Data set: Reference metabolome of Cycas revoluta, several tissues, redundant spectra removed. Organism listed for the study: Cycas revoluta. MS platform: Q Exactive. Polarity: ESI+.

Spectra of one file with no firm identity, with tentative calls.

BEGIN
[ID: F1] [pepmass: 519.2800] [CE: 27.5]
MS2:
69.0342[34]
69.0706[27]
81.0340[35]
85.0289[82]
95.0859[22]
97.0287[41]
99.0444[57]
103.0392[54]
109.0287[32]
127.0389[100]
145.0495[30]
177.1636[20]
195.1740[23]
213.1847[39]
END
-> C25H43O11+; most likely C25H42O11 as [M+H]+. No structure assigned.
Peaks: 69.0342: C4H5O+; 69.0706: C5H9+; 81.0340: C5H5O+; 85.0289: C4H5O2+; 95.0859: C7H11+; 97.0287: C5H5O2+; 99.0444: C5H7O2+; 103.0392: C4H7O3+; 109.0287: C6H5O2+; 127.0389: C6H7O3+; 145.0495: C6H9O4+; 177.1636: C13H21+; 195.1740: C13H23O+; 213.1847: C13H25O2+

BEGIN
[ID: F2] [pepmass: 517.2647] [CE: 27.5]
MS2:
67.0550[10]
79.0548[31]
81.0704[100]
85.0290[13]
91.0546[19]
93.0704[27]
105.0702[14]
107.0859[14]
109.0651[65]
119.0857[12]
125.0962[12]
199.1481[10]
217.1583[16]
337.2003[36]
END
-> C25H41O11+; most likely C25H40O11 as [M+H]+. No structure assigned.
Peaks: 67.0550: C5H7+; 79.0548: C6H7+; 81.0704: C6H9+; 85.0290: C4H5O2+; 91.0546: C7H7+; 93.0704: C7H9+; 105.0702: C8H9+; 107.0859: C8H11+; 109.0651: C7H9O+; 119.0857: C9H11+; 125.0962: C8H13O+; 199.1481: C15H19+; 217.1583: C15H21O+; 337.2003: C19H29O5+

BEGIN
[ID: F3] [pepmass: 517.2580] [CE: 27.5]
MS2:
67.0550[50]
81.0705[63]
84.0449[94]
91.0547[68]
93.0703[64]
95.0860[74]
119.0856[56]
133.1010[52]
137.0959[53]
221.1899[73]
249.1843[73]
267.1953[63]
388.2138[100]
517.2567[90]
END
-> By mass alone: 137.0959 C9H13O+, 133.1010 C10H13+, 119.0856 C9H11+, 95.0860 C7H11+, 93.0703 C7H9+, 91.0547 C7H7+, 84.0449 C4H6NO+, 81.0705 C6H9+. No formula scored well. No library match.

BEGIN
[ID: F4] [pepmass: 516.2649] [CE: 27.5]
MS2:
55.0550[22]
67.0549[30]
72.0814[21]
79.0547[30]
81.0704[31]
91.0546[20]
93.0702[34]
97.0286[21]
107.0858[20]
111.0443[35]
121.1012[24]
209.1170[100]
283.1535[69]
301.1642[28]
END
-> Ranked ion formulas (unconfirmed): C21H42NO13+ (83% of fragment height). If C21H42NO13+: assigned ions: 283.1535 C15H23O5+, 209.1170 C12H17O3+, 121.1012 C9H13+, 111.0443 C6H7O2+, 107.0858 C8H11+, 97.0286 C5H5O2+, 93.0702 C7H9+, 91.0546 C7H7+, 81.0704 C6H9+, 79.0547 C6H7+, 67.0549 C5H7+, 55.0550 C4H7+. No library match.

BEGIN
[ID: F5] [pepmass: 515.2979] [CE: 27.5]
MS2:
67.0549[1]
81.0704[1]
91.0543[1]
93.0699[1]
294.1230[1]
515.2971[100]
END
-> Tentative composition C28H44NaO7+.
Peaks: 67.0549: C5H7+; 81.0704: C6H9+; 91.0543: C7H7+; 93.0699: C7H9+; 515.2971: precursor

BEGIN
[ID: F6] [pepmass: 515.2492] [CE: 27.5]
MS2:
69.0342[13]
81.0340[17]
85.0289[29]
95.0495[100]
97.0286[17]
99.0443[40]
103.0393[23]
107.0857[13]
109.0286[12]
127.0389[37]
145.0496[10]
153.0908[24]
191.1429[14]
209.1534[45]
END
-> C25H39O11+; most likely C25H38O11 as [M+H]+. No structure assigned.
Peaks: 69.0342: C4H5O+; 81.0340: C5H5O+; 85.0289: C4H5O2+; 95.0495: C6H7O+; 97.0286: C5H5O2+; 99.0443: C5H7O2+; 103.0393: C4H7O3+; 107.0857: C8H11+; 109.0286: C6H5O2+; 127.0389: C6H7O3+; 145.0496: C6H9O4+; 153.0908: C9H13O2+; 191.1429: C13H19O+; 209.1534: C13H21O2+

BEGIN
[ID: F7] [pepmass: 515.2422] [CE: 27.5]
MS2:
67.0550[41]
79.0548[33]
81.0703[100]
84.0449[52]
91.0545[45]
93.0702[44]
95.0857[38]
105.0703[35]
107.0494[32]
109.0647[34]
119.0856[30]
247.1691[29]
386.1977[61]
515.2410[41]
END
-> By mass alone: 119.0856 C9H11+, 109.0647 C7H9O+, 107.0494 C7H7O+, 105.0703 C8H9+, 95.0857 C7H11+, 93.0702 C7H9+, 91.0545 C7H7+, 84.0449 C4H6NO+, 81.0703 C6H9+, 79.0548 C6H7+. No formula scored well. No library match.

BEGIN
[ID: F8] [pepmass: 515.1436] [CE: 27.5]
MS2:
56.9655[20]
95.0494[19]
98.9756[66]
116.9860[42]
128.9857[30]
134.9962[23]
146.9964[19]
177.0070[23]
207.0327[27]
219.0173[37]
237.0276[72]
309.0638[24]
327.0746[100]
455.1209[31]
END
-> By mass alone: 95.0494 C6H7O+. No formula scored well. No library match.

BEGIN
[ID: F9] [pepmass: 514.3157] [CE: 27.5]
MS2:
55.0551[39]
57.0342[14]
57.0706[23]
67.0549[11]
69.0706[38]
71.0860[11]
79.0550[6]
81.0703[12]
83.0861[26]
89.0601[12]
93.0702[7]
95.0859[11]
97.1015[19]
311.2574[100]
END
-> By mass alone: 97.1015 C7H13+, 95.0859 C7H11+, 93.0702 C7H9+, 89.0601 C4H9O2+, 83.0861 C6H11+, 81.0703 C6H9+, 71.0860 C5H11+, 69.0706 C5H9+, 67.0549 C5H7+. No formula scored well. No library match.

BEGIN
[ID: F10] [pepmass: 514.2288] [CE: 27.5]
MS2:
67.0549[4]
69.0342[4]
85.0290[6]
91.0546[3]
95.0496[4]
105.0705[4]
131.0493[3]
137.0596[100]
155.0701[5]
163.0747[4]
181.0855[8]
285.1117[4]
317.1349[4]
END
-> Tentative composition C24H36NO11+.
Peaks: 69.0342: C4H5O+; 85.0290: C4H5O2+; 137.0596: C8H9O2+; 155.0701: C8H11O3+; 181.0855: C10H13O3+

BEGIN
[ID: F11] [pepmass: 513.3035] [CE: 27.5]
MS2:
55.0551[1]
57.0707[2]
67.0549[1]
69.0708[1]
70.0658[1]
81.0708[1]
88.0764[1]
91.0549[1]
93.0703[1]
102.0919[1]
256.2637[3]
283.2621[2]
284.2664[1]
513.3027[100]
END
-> By mass alone: 102.0919 C5H12NO+, 93.0703 C7H9+, 91.0549 C7H7+, 88.0764 C4H10NO+, 70.0658 C4H8N+, 67.0549 C5H7+. No formula scored well. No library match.

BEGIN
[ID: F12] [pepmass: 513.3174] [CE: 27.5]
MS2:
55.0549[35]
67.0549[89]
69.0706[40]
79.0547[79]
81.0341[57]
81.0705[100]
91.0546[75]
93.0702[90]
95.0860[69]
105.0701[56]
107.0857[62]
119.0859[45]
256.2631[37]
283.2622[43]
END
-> By mass alone: 119.0859 C9H11+, 107.0857 C8H11+, 105.0701 C8H9+, 95.0860 C7H11+, 93.0702 C7H9+, 91.0546 C7H7+, 81.0705 C6H9+, 81.0341 C5H5O+, 79.0547 C6H7+, 67.0549 C5H7+, 55.0549 C4H7+. Ranked ion formulas (unconfirmed): C26H45N2O8+ (96% of fragment height). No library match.

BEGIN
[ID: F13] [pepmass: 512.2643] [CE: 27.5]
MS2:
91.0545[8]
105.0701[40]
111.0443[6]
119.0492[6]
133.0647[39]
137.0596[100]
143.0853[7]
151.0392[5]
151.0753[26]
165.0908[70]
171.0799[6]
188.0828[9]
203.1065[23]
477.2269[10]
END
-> Losses from the precursor: H2O + NH3 to 477.2269. Ranked ion formulas (unconfirmed): C29H38NO7+ (100% of fragment height). If C29H38NO7+: assigned ions: 477.2269 C29H33O6+, 203.1065 C13H15O2+, 171.0799 C12H11O+, 165.0908 C10H13O2+, 151.0753 C9H11O2+, 151.0392 C8H7O3+, 143.0853 C11H11+, 137.0596 C8H9O2+, 133.0647 C9H9O+, 119.0492 C8H7O+, 111.0443 C6H7O2+, 105.0701 C8H9+, 91.0545 C7H7+. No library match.

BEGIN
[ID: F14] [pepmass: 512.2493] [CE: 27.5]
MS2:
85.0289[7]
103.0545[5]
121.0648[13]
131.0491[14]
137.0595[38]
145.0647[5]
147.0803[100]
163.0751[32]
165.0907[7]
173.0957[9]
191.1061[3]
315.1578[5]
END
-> Ranked ion formulas (unconfirmed): C25H38NO10+ (96% of fragment height). Top candidate: [M+NH4]+ of C25H34O10. If C25H38NO10+: main product ions: 173.0957 C12H13O+, 165.0907 C10H13O2+, 163.0751 C10H11O2+, 147.0803 C10H11O+, 145.0647 C10H9O+, 137.0595 C8H9O2+, 131.0491 C9H7O+, 121.0648 C8H9O+, 103.0545 C8H7+, 85.0289 C4H5O2+. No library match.

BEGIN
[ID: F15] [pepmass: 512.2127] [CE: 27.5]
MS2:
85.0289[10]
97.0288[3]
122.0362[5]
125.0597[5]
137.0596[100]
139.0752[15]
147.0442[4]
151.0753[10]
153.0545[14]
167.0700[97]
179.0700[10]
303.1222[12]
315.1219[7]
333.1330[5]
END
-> [M+NH4]+ of C24H30O11; a weak lead is COc1cc(OC2OC(CO)C(O)C(O)C2O)c2c(c1)OC(c1ccc(OC)c(OC)c1)C(O)C2 or something close to it.
Peaks: 85.0289: C4H5O2+; 125.0597: C7H9O2+; 137.0596: C8H9O2+; 139.0752: C8H11O2+; 151.0753: C9H11O2+; 153.0545: C8H9O3+; 167.0700: C9H11O3+; 179.0700: C10H11O3+; 303.1222: C17H19O5+; 315.1219: C18H19O5+; 333.1330: C18H21O6+
